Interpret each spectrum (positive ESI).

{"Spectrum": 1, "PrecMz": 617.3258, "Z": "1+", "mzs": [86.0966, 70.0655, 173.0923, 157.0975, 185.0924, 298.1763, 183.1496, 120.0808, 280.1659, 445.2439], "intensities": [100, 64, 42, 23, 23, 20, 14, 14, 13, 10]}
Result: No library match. Ranked ion formulas (unconfirmed): C25H45N8O10+ (score 0.11, explains 100%). Small ions: 173.0923 C7H13N2O3+, 157.0975 C7H13N2O2+, 120.0808 C8H10N+, 86.0966 C5H12N+, 70.0655 C4H8N+. Elutes at 5.4 min.

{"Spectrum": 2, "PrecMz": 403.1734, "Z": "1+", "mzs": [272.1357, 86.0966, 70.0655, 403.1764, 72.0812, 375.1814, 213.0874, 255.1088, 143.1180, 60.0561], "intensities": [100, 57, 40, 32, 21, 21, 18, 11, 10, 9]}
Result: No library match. Ranked ion formulas (unconfirmed): C18H23N6O5+ (score 0.15, explains 90%). Small ions: 143.1180 C7H15N2O+, 86.0966 C5H12N+, 72.0812 C4H10N+, 70.0655 C4H8N+. Elutes at 3.8 min.

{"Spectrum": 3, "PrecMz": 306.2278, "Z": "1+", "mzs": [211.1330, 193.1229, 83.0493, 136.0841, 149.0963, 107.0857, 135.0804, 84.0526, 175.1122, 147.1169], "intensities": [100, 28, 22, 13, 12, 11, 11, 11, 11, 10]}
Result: Ion C15H32NO5+, likely [M+NH4]+ of C15H28O5; structure open. Confidence 0.82. Elutes at 7.6 min.
Peaks:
m/z 211.1330 C12H19O3+ loss of C3H13NO2
m/z 193.1229 C12H17O2+
m/z 175.1122 C12H15O+
m/z 149.0963 C10H13O+
m/z 147.1169 C11H15+
m/z 135.0804 C9H11O+
m/z 107.0857 C8H11+
m/z 83.0493 C5H7O+

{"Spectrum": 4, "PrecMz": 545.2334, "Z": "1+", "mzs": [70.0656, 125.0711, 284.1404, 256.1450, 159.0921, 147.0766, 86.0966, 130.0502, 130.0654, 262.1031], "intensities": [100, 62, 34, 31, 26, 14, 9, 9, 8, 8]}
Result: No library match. No confident formula. Small ions: 159.0921 C10H11N2+, 147.0766 C5H11N2O3+, 130.0654 C9H8N+, 130.0502 C5H8NO3+, 125.0711 C6H9N2O+, 86.0966 C5H12N+, 70.0656 C4H8N+. Elutes at 3.2 min.

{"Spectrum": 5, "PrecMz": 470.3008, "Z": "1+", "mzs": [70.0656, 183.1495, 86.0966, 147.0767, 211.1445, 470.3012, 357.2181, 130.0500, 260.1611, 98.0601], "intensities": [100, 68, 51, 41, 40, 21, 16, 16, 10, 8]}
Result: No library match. No confident formula. Small ions: 147.0767 C5H11N2O3+, 130.0500 C5H8NO3+, 98.0601 C5H8NO+, 86.0966 C5H12N+, 70.0656 C4H8N+. Elutes at 3.6 min.

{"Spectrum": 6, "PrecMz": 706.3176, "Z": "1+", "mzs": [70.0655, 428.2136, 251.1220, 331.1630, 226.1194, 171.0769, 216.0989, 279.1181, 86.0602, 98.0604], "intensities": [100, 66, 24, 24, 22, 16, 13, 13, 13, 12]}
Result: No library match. No confident formula. Small ions: 171.0769 C7H11N2O3+, 98.0604 C5H8NO+, 86.0602 C4H8NO+, 70.0655 C4H8N+. Elutes at 4.3 min.

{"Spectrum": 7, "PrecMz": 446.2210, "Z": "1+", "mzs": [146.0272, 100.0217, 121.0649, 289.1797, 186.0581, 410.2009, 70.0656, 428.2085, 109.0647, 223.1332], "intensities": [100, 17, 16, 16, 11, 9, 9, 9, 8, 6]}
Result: Ion formula probably C21H36NO7S+. Confidence 0.62. Elutes at 7.5 min.
Peaks:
m/z 410.2009 C21H32NO5S+ loss of 2 H2O
m/z 289.1797 C18H25O3+
m/z 223.1332 C13H19O3+
m/z 186.0581 C8H12NO2S+
m/z 146.0272 C5H8NO2S+
m/z 121.0649 C8H9O+
m/z 109.0647 C7H9O+
m/z 100.0217 C4H6NS+
m/z 70.0656 C4H8N+

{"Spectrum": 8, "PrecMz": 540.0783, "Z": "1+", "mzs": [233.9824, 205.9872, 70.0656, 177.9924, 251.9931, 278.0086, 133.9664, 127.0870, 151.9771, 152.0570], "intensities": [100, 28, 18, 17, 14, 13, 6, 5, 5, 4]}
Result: Reads as inorganic or metal-containing ion. Confidence 0.80. Elutes at 2.3 min.

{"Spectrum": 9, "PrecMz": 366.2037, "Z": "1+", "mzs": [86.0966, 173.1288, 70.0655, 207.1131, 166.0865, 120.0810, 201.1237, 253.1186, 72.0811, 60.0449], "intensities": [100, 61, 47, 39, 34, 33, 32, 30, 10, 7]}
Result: [M+H]+ of C18H27N3O5; a weak lead is Ser-Leu-Phe, CC(C)CC(NC(=O)C(N)CO)C(=O)NC(Cc1ccccc1)C(=O)O or something close to it. Likely class: Polypeptides. Confidence 0.52. Elutes at 5.2 min.
Peaks:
m/z 253.1186 C12H17N2O4+
m/z 207.1131 C11H15N2O2+
m/z 201.1237 C9H17N2O3+
m/z 173.1288 C8H17N2O2+
m/z 166.0865 C9H12NO2+
m/z 120.0810 C8H10N+
m/z 86.0966 C5H12N+
m/z 72.0811 C4H10N+
m/z 70.0655 C4H8N+
m/z 60.0449 C2H6NO+
Possible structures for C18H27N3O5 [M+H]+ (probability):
Ser-Leu-Phe, CC(C)CC(NC(=O)C(N)CO)C(=O)NC(Cc1ccccc1)C(=O)O, p=26%
Ser-Ile-Phe, CCC(C)C(NC(=O)C(N)CO)C(=O)NC(Cc1ccccc1)C(=O)O, p=7%
none of these, p=67%

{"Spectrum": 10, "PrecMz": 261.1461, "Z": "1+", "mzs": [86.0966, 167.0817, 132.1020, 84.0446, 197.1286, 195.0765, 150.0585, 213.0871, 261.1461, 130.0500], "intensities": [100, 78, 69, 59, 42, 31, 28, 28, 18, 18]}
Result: [M+H]+ of C11H20N2O5; a weak lead is gamma-Glutamylleucine, CC(C)CC(NC(=O)CCC(N)C(=O)O)C(=O)O or something close to it. Confidence 0.67. Elutes at 3.0 min.
Peaks:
m/z 261.1461 precursor
m/z 213.0871 C9H13N2O4+ loss of C2H8O
m/z 197.1286 C10H17N2O2+ loss of CH2O2 + H2O
m/z 195.0765 C9H11N2O3+ loss of C2H10O2
m/z 167.0817 C8H11N2O2+ loss of C3H10O3
m/z 132.1020 C6H14NO2+
m/z 130.0500 C5H8NO3+
m/z 86.0966 C5H12N+
m/z 84.0446 C4H6NO+
Possible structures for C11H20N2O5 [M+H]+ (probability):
gamma-Glutamylleucine, CC(C)CC(NC(=O)CCC(N)C(=O)O)C(=O)O, p=38%
gamma-Glu-Ile, CCC(C)C(NC(=O)CCC(N)C(=O)O)C(=O)O, p=11%
2-[[(4S)-4-amino-4-carboxybutanoyl]amino]hexanoic acid, CCCCC(NC(=O)CCC(N)C(=O)O)C(=O)O, p=3%
none of these, p=48%

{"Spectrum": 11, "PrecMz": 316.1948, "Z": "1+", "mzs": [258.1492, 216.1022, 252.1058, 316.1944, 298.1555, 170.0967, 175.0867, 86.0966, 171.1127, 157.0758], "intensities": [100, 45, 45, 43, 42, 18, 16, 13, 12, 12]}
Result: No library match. No confident formula. Small ions: 86.0966 C5H12N+. Elutes at 7.3 min.

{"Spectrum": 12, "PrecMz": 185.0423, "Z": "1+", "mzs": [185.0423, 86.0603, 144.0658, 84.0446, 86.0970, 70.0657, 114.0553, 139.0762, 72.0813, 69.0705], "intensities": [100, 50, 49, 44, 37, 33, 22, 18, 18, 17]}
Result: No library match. No confident formula. Elutes at 2.3 min.

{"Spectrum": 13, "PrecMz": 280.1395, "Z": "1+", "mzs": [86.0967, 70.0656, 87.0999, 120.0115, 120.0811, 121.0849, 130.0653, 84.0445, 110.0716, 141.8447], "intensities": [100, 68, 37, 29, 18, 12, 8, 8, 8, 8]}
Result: Ion formula probably C11H22NO7+. The call may need more than this one scan. Confidence 0.79. Elutes at 5.0 min.
Peaks:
m/z 130.0653 C9H8N+
m/z 120.0811 C8H10N+
m/z 86.0967 C5H12N+
m/z 84.0445 C4H6NO+
m/z 70.0656 C4H8N+

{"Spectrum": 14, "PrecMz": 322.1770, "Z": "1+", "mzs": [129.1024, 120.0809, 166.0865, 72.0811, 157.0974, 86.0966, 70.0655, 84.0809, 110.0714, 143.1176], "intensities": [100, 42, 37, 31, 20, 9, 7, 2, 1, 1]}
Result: [M+H]+ of C16H23N3O4; a weak lead is Val-Gly-Phe, CC(C)C(N)C(=O)NCC(=O)NC(Cc1ccccc1)C(=O)O or something close to it. Likely class: Polypeptides. Confidence 0.68. Elutes at 4.5 min.
Peaks:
m/z 166.0865 C9H12NO2+
m/z 157.0974 C7H13N2O2+
m/z 129.1024 C6H13N2O+
m/z 120.0809 C8H10N+
m/z 86.0966 C5H12N+
m/z 72.0811 C4H10N+
m/z 70.0655 C4H8N+
Possible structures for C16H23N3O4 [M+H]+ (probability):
Val-Gly-Phe, CC(C)C(N)C(=O)NCC(=O)NC(Cc1ccccc1)C(=O)O, p=68%
none of these, p=32%

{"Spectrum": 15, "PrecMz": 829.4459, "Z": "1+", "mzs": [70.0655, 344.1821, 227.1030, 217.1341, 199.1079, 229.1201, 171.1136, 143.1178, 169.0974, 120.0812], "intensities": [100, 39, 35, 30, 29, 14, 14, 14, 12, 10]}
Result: Ion formula probably C40H61N8O11+. Confidence 0.53. Elutes at 6.2 min.
Peaks:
m/z 344.1821 C15H26N3O6+
m/z 229.1201 C11H13N6+
m/z 227.1030 C10H15N2O4+
m/z 217.1341 C13H17N2O+
m/z 199.1079 C9H15N2O3+
m/z 171.1136 C8H15N2O2+
m/z 169.0974 C8H13N2O2+
m/z 143.1178 C7H15N2O+
m/z 120.0812 C8H10N+
m/z 70.0655 C4H8N+

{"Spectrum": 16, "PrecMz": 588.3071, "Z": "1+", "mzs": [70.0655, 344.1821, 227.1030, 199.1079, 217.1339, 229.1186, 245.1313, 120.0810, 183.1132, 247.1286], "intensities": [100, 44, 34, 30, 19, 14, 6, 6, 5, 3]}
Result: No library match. Ranked ion formulas (unconfirmed): C34H42N3O6+ (score 0.35, explains 92%). Small ions: 120.0810 C8H10N+, 70.0655 C4H8N+. Elutes at 6.1 min.

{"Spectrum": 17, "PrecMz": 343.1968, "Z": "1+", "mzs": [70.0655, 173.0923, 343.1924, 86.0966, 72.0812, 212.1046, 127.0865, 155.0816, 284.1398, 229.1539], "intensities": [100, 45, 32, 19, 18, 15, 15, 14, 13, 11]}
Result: Ion formula probably C15H27N4O5+. This scan alone may not settle the call. Confidence 0.59. Elutes at 2.3 min.
Peaks:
m/z 212.1046 C11H16O4+•
m/z 173.0923 C7H13N2O3+
m/z 155.0816 C7H11N2O2+
m/z 127.0865 C6H11N2O+
m/z 86.0966 C5H12N+
m/z 72.0812 C4H10N+
m/z 70.0655 C4H8N+
Possible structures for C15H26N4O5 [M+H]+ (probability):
Asn-Ile-Pro, CCC(C)C(NC(=O)C(N)CC(N)=O)C(=O)N1CCCC1C(=O)O, p=16%
none of these, p=84%

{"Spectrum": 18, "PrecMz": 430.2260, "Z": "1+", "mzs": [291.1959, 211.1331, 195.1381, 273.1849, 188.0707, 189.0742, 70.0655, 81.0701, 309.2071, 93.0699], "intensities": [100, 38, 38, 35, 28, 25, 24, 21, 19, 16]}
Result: Ion C21H36NO6S+, likely [M+H]+ of C21H35NO6S; structure open. This scan alone may not settle the call. Confidence 0.74. Elutes at 7.5 min.
Peaks:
m/z 309.2071 C18H29O4+
m/z 291.1959 C18H27O3+
m/z 273.1849 C18H25O2+
m/z 211.1331 C12H19O3+
m/z 195.1381 C12H19O2+
m/z 189.0742 C12H13S+
m/z 188.0707 C11H10NO2+
m/z 93.0699 C7H9+
m/z 81.0701 C6H9+
m/z 70.0655 C4H8N+

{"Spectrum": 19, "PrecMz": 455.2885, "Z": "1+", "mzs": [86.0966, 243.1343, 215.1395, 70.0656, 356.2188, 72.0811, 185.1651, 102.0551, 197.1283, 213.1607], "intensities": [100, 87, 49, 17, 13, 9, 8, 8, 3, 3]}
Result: Ion C22H39N4O6+, likely [M+H]+ of C22H38N4O6; structure open. Likely class: Carboxylic acids and derivatives. Confidence 0.81. Elutes at 5.3 min.
Peaks:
m/z 356.2188 C17H30N3O5+ loss of C5H9NO
m/z 243.1343 C11H19N2O4+
m/z 215.1395 C10H19N2O3+
m/z 185.1651 C10H21N2O+
m/z 102.0551 C4H8NO2+
m/z 86.0966 C5H12N+
m/z 72.0811 C4H10N+
m/z 70.0656 C4H8N+
Possible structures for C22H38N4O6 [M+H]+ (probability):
CCC(C)C1NC(=O)C(CCC(=O)O)NC(=O)C(C(C)CC)NC(=O)C(C(C)C)NC1=O (in silico), p=5%
CCC(C)C1NC(=O)C(CCC(=O)O)NC(=O)C(C(C)C)NC(=O)C(C(C)CC)NC1=O (in silico), p=3%
CCC(C)C1NC(=O)C(CCC(=O)O)NC(=O)C(CC(C)C)NC(=O)C(C(C)C)NC1=O (in silico), p=3%
none of these, p=89%

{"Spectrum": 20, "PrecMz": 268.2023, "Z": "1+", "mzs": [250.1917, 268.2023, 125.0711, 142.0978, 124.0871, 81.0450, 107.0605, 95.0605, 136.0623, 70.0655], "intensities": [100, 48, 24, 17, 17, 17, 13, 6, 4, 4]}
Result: Tentatively CCCCCCCC(=O)NC(CO)Cc1cnc[nH]1 (C14H25N3O2, [M+H]+). Confidence 0.62. Elutes at 5.4 min.
Peaks:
m/z 268.2023 precursor
m/z 250.1917 C14H24N3O+ loss of H2O
m/z 142.0978 C6H12N3O+
m/z 125.0711 C6H9N2O+
m/z 124.0871 C6H10N3+
m/z 107.0605 C6H7N2+
m/z 95.0605 C5H7N2+
m/z 81.0450 C4H5N2+
m/z 70.0655 C4H8N+
Possible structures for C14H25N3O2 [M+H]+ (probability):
CCCCCCCC(=O)NC(CO)Cc1cnc[nH]1, p=62%
none of these, p=38%

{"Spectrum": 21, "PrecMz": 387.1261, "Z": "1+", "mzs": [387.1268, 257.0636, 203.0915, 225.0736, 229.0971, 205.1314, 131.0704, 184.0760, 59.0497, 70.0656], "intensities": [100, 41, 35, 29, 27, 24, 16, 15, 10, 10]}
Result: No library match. No confident formula. Neutral losses: C6H10O5 to 225.0736. Small ions: 131.0704 C6H11O3+, 70.0656 C4H8N+, 59.0497 C3H7O+. Elutes at 7.4 min.

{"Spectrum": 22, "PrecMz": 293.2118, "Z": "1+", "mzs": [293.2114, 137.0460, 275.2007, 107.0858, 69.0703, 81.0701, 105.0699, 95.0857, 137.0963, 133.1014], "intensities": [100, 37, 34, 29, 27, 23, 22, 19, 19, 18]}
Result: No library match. No confident formula. Neutral losses: H2O to 275.2007. Small ions: 137.0963 C9H13O+, 133.1014 C10H13+, 107.0858 C8H11+, 105.0699 C8H9+, 95.0857 C7H11+, 81.0701 C6H9+, 69.0703 C5H9+. Elutes at 7.1 min.

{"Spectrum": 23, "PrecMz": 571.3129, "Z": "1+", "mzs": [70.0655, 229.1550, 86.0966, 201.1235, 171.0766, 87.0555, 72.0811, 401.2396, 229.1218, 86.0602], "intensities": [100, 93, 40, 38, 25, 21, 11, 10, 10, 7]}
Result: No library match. Ranked ion formulas (unconfirmed): C30H43N4O7+ (score 0.19, explains 100%). Small ions: 171.0766 C7H11N2O3+, 87.0555 C3H7N2O+, 86.0966 C5H12N+, 86.0602 C4H8NO+, 72.0811 C4H10N+, 70.0655 C4H8N+. Elutes at 5.6 min.

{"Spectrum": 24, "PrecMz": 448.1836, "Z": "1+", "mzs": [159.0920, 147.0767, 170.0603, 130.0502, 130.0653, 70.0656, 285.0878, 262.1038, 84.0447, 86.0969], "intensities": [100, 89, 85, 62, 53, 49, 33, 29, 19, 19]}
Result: [M+H]+ of C20H25N5O7; probably NC(=O)CCC(NC(=O)C(CC(=O)O)NC(=O)C(N)Cc1c[nH]c2ccccc12)C(=O)O or a near isomer. Likely class: Polypeptides. Confidence 0.71. Elutes at 2.1 min.
Peaks:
m/z 285.0878 C15H13N2O4+
m/z 262.1038 C9H16N3O6+
m/z 170.0603 C11H8NO+
m/z 159.0920 C10H11N2+
m/z 147.0767 C5H11N2O3+
m/z 130.0653 C9H8N+
m/z 130.0502 C5H8NO3+
m/z 86.0969 C5H12N+
m/z 84.0447 C4H6NO+
m/z 70.0656 C4H8N+
Possible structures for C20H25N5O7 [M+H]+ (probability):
NC(=O)CCC(NC(=O)C(CC(=O)O)NC(=O)C(N)Cc1c[nH]c2ccccc12)C(=O)O, p=71%
none of these, p=29%

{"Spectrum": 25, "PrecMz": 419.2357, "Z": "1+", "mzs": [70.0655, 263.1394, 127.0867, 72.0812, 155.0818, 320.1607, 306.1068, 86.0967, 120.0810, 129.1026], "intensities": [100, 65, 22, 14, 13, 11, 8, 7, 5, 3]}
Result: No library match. No confident formula. Small ions: 155.0818 C7H11N2O2+, 127.0867 C6H11N2O+, 86.0967 C5H12N+, 72.0812 C4H10N+, 70.0655 C4H8N+. Elutes at 5.2 min.

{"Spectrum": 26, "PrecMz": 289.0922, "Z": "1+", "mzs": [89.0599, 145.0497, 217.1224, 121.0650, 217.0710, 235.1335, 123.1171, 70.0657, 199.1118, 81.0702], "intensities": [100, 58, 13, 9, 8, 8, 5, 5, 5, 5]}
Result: Ion formula probably C12H17O8+. Confidence 0.79. Elutes at 6.7 min.
Peaks:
m/z 217.0710 C9H13O6+ loss of C3H4O2
m/z 145.0497 C6H9O4+
m/z 123.1171 C9H15+
m/z 121.0650 C8H9O+
m/z 89.0599 C4H9O2+
m/z 81.0702 C6H9+

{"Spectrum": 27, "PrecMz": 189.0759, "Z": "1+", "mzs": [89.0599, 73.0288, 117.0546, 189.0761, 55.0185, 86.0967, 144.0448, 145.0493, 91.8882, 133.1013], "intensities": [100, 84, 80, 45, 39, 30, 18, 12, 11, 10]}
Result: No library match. No confident formula. Small ions: 117.0546 C5H9O3+, 89.0599 C4H9O2+, 73.0288 C3H5O2+, 55.0185 C3H3O+. Elutes at 6.7 min.

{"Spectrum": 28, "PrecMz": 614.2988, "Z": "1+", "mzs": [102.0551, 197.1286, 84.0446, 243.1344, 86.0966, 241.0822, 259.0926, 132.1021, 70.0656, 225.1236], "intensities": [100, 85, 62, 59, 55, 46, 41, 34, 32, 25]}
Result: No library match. No confident formula. Small ions: 132.1021 C6H14NO2+, 102.0551 C4H8NO2+, 86.0966 C5H12N+, 84.0446 C4H6NO+, 70.0656 C4H8N+. Elutes at 7.0 min.

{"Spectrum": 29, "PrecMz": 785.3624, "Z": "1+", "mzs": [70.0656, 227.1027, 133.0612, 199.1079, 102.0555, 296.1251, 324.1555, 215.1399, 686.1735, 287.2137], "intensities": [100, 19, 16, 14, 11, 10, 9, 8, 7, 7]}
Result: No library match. No confident formula. Small ions: 102.0555 C4H8NO2+, 70.0656 C4H8N+. Elutes at 4.0 min.

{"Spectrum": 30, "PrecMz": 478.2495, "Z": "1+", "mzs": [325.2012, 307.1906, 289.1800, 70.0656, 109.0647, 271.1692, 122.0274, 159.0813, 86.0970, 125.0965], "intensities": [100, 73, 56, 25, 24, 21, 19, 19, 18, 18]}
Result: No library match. No confident formula. Small ions: 125.0965 C8H13O+, 109.0647 C7H9O+, 86.0970 C5H12N+, 70.0656 C4H8N+. Elutes at 7.2 min.

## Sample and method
Source given for the study: 818|Bacteroides thetaiotaomicron
Acquired on: Q Exactive
Study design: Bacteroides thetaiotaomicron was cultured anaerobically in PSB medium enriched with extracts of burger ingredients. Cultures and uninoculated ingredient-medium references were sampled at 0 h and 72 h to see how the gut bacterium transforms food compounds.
Extract: C18 SPE, methanol-water (1:1)
Time: 72 h
Treatment: Pickles extract
Method: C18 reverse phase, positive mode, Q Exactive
Medium: PSB
Dataset: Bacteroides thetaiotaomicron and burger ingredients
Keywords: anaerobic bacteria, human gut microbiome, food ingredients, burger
